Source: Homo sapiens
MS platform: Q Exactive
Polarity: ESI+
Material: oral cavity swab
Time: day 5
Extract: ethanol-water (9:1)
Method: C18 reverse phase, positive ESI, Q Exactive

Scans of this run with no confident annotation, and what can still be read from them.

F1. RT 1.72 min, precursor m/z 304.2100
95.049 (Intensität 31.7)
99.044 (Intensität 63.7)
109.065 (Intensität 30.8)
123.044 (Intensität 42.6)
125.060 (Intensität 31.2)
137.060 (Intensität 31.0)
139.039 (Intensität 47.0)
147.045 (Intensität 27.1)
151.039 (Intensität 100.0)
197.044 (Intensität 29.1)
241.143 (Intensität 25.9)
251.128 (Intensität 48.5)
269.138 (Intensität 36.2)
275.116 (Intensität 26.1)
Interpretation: Low-mass fragments fit 99.044 C5H7O2+, 95.049 C6H7O+.

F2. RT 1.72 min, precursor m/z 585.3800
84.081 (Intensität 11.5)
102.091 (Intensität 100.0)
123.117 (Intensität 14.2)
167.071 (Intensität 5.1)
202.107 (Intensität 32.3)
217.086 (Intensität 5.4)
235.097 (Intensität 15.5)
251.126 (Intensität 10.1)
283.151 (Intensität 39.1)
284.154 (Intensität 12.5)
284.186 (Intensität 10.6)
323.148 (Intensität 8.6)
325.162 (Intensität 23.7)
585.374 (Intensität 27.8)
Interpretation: Low-mass fragments fit 123.117 C9H15+, 102.091 C5H12NO+, 84.081 C5H10N+.

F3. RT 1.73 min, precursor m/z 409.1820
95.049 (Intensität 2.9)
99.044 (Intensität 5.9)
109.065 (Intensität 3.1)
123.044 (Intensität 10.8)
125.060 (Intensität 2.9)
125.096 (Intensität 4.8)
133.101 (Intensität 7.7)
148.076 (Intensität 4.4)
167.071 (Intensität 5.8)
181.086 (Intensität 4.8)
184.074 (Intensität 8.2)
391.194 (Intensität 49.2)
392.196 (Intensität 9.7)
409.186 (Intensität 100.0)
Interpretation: Low-mass fragments fit 133.101 C10H13+, 125.060 C7H9O2+, 123.044 C7H7O2+, 109.065 C7H9O+, 99.044 C5H7O2+, 95.049 C6H7O+.

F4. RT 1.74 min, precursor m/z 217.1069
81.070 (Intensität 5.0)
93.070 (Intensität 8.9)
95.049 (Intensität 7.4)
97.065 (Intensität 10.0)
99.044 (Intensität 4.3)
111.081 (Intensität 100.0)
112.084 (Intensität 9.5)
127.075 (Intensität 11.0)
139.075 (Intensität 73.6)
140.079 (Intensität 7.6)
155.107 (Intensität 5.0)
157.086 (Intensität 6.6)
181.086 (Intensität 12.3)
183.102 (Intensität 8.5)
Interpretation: C10H17O5+; most likely C10H16O5 as [M+H]+. No structure assigned. A better scan would help confirm this.

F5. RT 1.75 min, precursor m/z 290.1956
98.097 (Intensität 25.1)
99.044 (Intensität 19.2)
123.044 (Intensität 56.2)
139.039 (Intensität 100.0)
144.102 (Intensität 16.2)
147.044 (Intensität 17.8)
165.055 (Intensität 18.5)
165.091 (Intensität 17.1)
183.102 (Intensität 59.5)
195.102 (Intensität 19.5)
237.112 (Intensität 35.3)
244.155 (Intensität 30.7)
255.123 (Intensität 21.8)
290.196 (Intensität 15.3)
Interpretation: Ion formula probably C14H28NO5+. A better scan would help confirm this.

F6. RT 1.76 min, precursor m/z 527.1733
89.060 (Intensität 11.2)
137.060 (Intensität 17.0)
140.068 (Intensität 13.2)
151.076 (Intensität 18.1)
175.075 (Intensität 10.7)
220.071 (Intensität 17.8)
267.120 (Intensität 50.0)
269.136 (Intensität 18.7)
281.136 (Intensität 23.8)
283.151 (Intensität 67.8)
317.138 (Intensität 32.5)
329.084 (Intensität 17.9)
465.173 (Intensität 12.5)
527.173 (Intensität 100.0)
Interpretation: Assigned ions: 283.151 C13H24NaO5+, 267.120 C12H20NaO5+. Ion formula probably C22H32NaO13+.

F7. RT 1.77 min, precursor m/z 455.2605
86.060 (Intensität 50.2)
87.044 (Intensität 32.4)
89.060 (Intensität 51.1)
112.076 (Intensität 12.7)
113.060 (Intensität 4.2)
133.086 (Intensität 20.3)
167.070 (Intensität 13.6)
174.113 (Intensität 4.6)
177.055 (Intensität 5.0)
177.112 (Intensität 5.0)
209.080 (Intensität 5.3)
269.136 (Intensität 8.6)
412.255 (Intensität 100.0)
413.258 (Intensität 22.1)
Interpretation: Candidate ion formulas, none certain: C19H39N2O10+ (83% of fragment height). Neutral losses: HNCO to 412.255. Low-mass fragments fit 133.086 C6H13O3+, 112.076 C6H10NO+, 89.060 C4H9O2+, 87.044 C4H7O2+, 86.060 C4H8NO+. Commonly read as 133.086 (polyethylene glycol unit), 89.060 (polyethylene glycol unit), though other structures fit.

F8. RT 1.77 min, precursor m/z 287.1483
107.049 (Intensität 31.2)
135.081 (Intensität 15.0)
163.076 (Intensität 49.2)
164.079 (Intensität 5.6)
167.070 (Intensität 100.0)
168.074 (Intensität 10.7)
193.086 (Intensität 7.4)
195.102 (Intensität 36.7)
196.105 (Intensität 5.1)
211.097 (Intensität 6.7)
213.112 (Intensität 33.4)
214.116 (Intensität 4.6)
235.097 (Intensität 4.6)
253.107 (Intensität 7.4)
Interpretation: C14H23O6+; most likely C14H22O6 as [M+H]+. No structure assigned.
Chance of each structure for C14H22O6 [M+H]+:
  COc1cc(CCCO)cc(OC)c1OC(CO)CO (14%)
  none of these (86%)

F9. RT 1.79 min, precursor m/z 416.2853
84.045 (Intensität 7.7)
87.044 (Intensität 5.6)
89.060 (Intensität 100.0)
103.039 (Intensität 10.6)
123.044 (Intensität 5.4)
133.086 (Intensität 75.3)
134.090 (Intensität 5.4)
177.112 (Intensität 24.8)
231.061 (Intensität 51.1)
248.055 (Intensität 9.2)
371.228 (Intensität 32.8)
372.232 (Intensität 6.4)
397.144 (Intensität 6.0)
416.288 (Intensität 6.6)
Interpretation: C18H42NO9+; most likely C18H38O9 as [M+NH4]+. No structure assigned.
Chance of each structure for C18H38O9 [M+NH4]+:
  3,6,9,12,15,18,21,24-octaoxahexacosan-1-ol, CCOCCOCCOCCOCCOCCOCCOCCOCCO (41%)
  none of these (59%)

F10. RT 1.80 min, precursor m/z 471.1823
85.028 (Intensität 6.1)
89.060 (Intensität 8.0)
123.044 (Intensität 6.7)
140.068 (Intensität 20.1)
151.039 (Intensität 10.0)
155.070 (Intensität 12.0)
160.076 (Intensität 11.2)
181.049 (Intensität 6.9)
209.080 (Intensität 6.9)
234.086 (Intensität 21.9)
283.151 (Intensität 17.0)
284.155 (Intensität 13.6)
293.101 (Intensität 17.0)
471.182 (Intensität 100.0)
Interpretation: C20H32NaO11+; most likely C20H32O11 as [M+Na]+. No structure assigned. A better scan would help confirm this.
Chance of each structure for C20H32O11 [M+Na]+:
  COc1cc(OC(CO)COC2OC(CO)C(O)C(O)C2O)c(OC)cc1CCCO (13%)
  COc1cc(CCCO)cc(OC)c1OC(CO)COC1OC(CO)C(O)C(O)C1O (in silico) (11%)
  none of these (76%)

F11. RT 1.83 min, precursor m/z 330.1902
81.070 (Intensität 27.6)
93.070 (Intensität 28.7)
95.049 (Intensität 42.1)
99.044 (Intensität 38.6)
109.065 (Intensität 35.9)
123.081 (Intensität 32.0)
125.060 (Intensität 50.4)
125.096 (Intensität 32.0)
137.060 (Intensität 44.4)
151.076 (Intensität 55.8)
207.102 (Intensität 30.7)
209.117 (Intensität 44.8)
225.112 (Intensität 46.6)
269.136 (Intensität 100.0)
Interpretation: The ion is C16H28NO6+.

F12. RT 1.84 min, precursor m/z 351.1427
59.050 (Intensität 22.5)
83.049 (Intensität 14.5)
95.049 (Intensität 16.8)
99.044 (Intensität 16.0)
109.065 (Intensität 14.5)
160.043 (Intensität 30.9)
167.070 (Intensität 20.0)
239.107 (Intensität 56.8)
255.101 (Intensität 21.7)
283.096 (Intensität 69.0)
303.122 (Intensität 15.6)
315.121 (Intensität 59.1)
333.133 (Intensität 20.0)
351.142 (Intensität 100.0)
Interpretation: Neutral losses: H2O to 333.133, 2 H2O to 315.121. Low-mass fragments fit 109.065 C7H9O+, 99.044 C5H7O2+, 95.049 C6H7O+, 83.049 C5H7O+, 59.050 C3H7O+.

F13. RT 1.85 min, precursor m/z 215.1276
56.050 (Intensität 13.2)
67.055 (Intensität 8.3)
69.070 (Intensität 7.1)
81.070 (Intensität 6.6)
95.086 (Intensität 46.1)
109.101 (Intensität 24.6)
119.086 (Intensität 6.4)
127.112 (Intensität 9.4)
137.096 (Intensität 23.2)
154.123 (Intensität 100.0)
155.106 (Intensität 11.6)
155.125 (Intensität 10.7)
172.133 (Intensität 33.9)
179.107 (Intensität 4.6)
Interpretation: Assigned ions: 155.106 C9H15O2+, 137.096 C9H13O+, 127.112 C8H15O+, 109.101 C8H13+, 95.086 C7H11+, 67.055 C5H7+. Ion formula probably C11H19O4+. Some main peaks are unassigned, so the spectrum may be mixed.

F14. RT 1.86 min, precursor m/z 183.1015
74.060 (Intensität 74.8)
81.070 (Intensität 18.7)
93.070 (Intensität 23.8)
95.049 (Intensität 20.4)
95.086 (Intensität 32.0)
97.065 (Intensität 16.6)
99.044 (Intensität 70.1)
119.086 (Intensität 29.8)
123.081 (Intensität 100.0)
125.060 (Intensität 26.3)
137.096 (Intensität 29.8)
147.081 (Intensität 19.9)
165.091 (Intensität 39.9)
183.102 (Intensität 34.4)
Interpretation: C10H15O3+; most likely C10H14O3 as [M+H]+. No structure assigned.

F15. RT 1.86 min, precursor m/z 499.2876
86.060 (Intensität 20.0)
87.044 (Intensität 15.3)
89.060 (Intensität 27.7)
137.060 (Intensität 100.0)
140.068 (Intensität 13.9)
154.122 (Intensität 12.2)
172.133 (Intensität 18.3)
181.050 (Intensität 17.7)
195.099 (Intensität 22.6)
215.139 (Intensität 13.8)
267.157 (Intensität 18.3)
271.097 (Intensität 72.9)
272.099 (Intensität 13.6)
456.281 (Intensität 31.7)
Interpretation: Neutral losses: HNCO to 456.281. Low-mass fragments fit 172.133 C9H18NO2+, 89.060 C4H9O2+, 87.044 C4H7O2+, 86.060 C4H8NO+. Commonly read as 89.060 (polyethylene glycol unit), though other structures fit.

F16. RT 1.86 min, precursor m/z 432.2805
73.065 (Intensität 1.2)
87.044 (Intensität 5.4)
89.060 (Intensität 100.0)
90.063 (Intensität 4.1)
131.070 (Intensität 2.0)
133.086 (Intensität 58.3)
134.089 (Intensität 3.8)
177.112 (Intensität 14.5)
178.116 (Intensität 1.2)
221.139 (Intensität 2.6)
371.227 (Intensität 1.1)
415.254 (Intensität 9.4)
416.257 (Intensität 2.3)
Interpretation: [M+NH4]+ of C18H38O10, probably Nonaethylene glycol, OCCOCCOCCOCCOCCOCCOCCOCCOCCO.
Chance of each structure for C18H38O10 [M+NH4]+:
  Nonaethylene glycol, OCCOCCOCCOCCOCCOCCOCCOCCOCCO (88%)
  none of these (12%)

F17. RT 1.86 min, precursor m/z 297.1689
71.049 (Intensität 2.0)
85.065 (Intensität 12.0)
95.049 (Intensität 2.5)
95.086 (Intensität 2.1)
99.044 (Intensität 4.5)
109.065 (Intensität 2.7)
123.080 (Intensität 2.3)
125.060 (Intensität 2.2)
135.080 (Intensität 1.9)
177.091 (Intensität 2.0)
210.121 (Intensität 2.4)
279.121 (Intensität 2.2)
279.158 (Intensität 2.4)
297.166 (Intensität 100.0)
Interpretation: Candidate ion formulas, none certain: C16H25O5+ (81% of fragment height). Under C16H25O5+: main product ions: 99.044 C5H7O2+, 85.065 C5H9O+. Neutral losses: H2O to 279.158.

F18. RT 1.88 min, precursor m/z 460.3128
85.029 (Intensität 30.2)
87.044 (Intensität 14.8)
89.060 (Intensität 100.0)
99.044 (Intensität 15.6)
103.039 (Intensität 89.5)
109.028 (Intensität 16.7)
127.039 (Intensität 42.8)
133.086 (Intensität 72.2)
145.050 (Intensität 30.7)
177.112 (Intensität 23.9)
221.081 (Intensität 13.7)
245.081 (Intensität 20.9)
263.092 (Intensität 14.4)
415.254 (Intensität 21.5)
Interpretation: Peaks explained: 103.039 C4H7O3+, 89.060 C4H9O2+. C20H46NO10+; most likely C20H42O10 as [M+NH4]+. No structure assigned.

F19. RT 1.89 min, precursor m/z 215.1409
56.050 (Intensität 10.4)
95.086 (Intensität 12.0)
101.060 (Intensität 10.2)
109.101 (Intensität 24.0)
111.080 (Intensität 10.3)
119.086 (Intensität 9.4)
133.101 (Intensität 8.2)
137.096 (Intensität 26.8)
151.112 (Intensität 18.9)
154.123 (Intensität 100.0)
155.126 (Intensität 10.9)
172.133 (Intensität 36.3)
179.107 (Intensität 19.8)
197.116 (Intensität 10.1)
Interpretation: Low-mass fragments fit 172.133 C9H18NO2+, 154.123 C9H16NO+, 151.112 C10H15O+, 137.096 C9H13O+, 111.080 C7H11O+, 109.101 C8H13+, 95.086 C7H11+, 56.050 C3H6N+.

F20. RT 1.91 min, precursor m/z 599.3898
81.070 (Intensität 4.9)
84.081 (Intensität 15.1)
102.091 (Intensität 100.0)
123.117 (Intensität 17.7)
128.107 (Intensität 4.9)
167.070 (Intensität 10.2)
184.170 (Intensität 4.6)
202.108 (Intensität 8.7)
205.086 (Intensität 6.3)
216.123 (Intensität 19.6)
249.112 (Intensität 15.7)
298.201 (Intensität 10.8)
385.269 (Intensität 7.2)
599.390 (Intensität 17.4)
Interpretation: Candidate ion formulas, none certain: C31H55N2O9+ (97% of fragment height). Low-mass fragments fit 123.117 C9H15+, 102.091 C5H12NO+, 84.081 C5H10N+. Commonly read as 84.081 (lysine or pipecolate immonium), though other structures fit.

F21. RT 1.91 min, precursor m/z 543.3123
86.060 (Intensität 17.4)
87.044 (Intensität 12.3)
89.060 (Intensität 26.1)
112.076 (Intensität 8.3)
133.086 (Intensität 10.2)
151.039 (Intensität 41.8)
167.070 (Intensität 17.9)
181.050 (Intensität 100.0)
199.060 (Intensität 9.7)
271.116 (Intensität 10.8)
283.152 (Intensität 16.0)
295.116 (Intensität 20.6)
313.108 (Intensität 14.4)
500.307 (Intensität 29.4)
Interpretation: Neutral losses: HNCO to 500.307. Low-mass fragments fit 133.086 C6H13O3+, 112.076 C6H10NO+, 89.060 C4H9O2+, 87.044 C4H7O2+, 86.060 C4H8NO+. Commonly read as 89.060 (polyethylene glycol unit), though other structures fit.

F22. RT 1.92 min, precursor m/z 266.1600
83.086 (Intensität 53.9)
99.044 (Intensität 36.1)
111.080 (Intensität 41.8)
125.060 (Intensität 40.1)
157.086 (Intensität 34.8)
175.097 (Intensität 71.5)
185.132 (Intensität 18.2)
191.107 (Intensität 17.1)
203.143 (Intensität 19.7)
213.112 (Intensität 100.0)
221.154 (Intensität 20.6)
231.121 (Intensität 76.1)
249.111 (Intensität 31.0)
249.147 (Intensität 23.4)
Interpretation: Peaks explained: 213.112 C11H17O4+, 175.097 C8H15O4+, 111.080 C7H11O+, 83.086 C6H11+. Tentatively the lipid MG 8:1;O2 (C11H20O6, [M+NH4]+).

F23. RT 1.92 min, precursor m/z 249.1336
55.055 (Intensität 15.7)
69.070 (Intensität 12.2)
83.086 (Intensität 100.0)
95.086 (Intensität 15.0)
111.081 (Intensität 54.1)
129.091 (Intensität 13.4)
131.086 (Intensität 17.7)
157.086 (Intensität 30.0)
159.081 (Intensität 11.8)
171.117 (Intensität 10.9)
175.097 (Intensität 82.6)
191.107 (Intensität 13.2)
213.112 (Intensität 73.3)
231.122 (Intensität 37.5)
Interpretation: Fragment formulas: 213.112 C11H17O4+, 175.097 C8H15O4+, 83.086 C6H11+. Tentatively the lipid MG 8:1;O2 (C11H20O6, [M+H]+).

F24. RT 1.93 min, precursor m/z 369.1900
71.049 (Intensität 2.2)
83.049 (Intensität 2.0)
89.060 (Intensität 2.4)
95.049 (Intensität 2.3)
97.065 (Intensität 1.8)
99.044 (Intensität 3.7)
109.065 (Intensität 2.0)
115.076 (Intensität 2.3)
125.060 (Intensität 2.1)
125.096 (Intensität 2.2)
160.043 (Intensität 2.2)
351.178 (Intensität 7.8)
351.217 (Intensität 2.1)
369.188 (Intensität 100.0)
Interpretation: Low-mass fragments fit 125.060 C7H9O2+, 115.076 C6H11O2+, 109.065 C7H9O+, 99.044 C5H7O2+, 95.049 C6H7O+, 89.060 C4H9O2+, 83.049 C5H7O+, 71.049 C4H7O+. Commonly read as 89.060 (polyethylene glycol unit), though other structures fit.

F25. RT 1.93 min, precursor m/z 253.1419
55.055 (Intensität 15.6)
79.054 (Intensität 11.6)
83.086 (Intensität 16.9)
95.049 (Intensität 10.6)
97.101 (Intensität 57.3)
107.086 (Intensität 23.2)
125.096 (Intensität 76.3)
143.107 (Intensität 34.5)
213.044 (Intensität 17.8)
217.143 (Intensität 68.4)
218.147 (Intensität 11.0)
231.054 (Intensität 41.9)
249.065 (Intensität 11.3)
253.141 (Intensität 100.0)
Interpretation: Ion formula probably C12H22NaO4+. The call may need more than this one scan.

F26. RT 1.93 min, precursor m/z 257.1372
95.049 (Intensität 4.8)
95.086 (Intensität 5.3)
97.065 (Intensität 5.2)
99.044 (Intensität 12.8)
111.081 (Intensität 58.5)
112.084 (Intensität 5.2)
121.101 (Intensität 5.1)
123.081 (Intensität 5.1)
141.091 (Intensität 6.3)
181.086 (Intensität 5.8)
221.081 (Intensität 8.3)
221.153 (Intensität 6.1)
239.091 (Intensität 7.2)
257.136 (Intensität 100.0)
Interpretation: Candidate ion formulas, none certain: C13H21O5+ (80% of fragment height). Under C13H21O5+: main product ions: 141.091 C8H13O2+, 111.081 C7H11O+, 99.044 C5H7O2+. Neutral losses: C6H10O4 to 111.081.

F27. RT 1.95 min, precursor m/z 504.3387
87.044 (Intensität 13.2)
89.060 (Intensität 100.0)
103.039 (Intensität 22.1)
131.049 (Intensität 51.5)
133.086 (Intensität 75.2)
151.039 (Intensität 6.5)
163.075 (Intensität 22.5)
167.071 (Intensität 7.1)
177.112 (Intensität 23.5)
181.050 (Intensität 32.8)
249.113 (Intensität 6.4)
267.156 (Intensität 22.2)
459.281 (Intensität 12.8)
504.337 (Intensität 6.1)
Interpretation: Main product ions: 133.086 C6H13O3+, 131.049 C9H7O+, 89.060 C4H9O2+. C22H50NO11+; most likely C22H46O11 as [M+NH4]+. No structure assigned.
Chance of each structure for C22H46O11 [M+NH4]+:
  CCOCCOCCOCCOCCOCCOCCOCCOCCOCCOCCO (9%)
  OCCOCCOCCOCCOCCCCOCCOCCOCCOCCOCCO (6%)
  none of these (85%)

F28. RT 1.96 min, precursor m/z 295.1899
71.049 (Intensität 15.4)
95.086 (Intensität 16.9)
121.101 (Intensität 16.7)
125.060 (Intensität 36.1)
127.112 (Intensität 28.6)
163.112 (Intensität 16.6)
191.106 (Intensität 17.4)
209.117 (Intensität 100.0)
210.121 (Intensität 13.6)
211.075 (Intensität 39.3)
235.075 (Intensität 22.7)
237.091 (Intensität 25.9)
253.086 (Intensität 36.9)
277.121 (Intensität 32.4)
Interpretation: Peaks explained: 209.117 C12H17O3+, 127.112 C8H15O+, 125.060 C7H9O2+. C17H27O4+; most likely C17H26O4 as [M+H]+. No structure assigned.

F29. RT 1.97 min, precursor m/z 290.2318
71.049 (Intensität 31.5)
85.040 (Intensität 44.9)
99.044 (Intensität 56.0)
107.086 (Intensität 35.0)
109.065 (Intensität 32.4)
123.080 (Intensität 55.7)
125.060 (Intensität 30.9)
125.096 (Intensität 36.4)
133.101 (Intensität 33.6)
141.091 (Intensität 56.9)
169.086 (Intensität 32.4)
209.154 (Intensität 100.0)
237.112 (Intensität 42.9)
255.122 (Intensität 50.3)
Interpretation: Fragments: 209.154 C13H21O2+, 141.091 C8H13O2+, 133.101 C10H13+, 109.065 C7H9O+, 107.086 C8H11+, 99.044 C5H7O2+. Ion formula probably C15H32NO4+.
